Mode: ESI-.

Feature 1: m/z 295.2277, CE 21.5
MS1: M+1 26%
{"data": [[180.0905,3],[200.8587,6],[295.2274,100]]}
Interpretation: Ion formula probably C18H31O3-. A better scan would help confirm this. It comes off at 2.8 min.

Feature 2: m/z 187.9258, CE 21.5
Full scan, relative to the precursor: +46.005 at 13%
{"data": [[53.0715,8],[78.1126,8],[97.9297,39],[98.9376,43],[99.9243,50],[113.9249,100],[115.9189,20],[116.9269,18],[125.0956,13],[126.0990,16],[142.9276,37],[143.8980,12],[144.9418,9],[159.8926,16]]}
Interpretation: Likely inorganic or metal-containing ion. Confidence 0.80. It comes off at 2.8 min.

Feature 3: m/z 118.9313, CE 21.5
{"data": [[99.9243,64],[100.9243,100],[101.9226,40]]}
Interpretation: Likely inorganic or metal-containing ion. Confidence 0.80. The spectrum may be mixed. It comes off at 2.8 min.

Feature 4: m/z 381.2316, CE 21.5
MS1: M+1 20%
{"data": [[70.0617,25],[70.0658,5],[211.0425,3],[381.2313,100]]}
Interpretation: Ion formula probably C18H37O6S-. Another ion of the same compound would help confirm this. It comes off at 2.8 min.

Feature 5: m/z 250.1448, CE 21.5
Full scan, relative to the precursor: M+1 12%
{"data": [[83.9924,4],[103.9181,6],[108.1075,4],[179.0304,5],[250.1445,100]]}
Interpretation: Likely inorganic or metal-containing ion. A better scan would help confirm this. Confidence 0.78. It comes off at 2.8 min.

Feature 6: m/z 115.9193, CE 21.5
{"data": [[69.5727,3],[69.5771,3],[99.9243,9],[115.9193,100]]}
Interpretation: Likely inorganic or metal-containing ion. A better scan would help confirm this. Confidence 0.78. It comes off at 2.8 min.

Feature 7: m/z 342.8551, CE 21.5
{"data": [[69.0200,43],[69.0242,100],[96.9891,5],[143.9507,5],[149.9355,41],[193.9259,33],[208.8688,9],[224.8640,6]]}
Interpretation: Likely inorganic or metal-containing ion. A better scan would help confirm this. Confidence 0.78. It comes off at 2.8 min.

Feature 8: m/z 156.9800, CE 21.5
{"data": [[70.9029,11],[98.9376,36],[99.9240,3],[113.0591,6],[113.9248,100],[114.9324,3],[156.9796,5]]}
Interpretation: Likely inorganic or metal-containing ion. Confidence 0.80. It comes off at 2.9 min.

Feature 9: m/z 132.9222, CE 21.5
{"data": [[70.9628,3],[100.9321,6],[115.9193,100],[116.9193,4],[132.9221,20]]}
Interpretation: Likely inorganic or metal-containing ion. A better scan would help confirm this. Confidence 0.78. It comes off at 2.9 min.

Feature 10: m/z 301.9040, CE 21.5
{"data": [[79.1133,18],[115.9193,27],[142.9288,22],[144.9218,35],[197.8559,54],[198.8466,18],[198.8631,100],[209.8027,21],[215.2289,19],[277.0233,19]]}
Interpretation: Likely inorganic or metal-containing ion. Confidence 0.80. It comes off at 2.9 min.

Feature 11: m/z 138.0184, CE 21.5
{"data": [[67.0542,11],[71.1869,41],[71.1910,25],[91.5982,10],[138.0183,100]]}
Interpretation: Likely inorganic or metal-containing ion. A better scan would help confirm this. Confidence 0.78. It comes off at 2.9 min.

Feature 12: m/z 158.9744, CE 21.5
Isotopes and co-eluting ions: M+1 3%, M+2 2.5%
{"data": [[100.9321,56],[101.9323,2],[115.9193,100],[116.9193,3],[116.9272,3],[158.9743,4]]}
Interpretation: Likely inorganic or metal-containing ion. Confidence 0.80. It comes off at 2.9 min.

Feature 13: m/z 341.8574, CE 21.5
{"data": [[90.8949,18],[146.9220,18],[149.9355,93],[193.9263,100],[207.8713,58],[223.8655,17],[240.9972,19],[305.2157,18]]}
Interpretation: Likely inorganic or metal-containing ion. A better scan would help confirm this. Confidence 0.78. It comes off at 2.9 min.

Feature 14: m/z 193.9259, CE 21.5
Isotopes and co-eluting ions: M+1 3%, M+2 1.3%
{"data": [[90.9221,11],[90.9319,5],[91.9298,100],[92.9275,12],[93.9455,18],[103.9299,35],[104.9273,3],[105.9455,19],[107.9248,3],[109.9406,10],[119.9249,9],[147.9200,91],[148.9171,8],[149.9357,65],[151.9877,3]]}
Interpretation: Likely inorganic or metal-containing ion. Confidence 0.80. It comes off at 2.9 min.

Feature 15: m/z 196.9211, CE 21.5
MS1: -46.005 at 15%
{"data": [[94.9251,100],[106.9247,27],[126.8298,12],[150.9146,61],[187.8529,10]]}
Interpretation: Likely inorganic or metal-containing ion. A better scan would help confirm this. Confidence 0.78. It comes off at 2.9 min.

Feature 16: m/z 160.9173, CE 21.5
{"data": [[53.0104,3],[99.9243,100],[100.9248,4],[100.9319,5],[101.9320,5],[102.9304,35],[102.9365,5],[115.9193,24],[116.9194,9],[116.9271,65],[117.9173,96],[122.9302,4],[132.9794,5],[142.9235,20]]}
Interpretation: Likely inorganic or metal-containing ion. Confidence 0.80. The spectrum may be mixed. It comes off at 2.9 min.

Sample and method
Organism: Solanum lycopersicum
MS platform: Thermo Q Exactive Plus Orbitrap
Strain: Moneymaker
Treatment: hypoxia (48 h waterlogging)
Material: roots
Extract: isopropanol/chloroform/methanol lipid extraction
Method: C30 reversed phase, negative mode
Sample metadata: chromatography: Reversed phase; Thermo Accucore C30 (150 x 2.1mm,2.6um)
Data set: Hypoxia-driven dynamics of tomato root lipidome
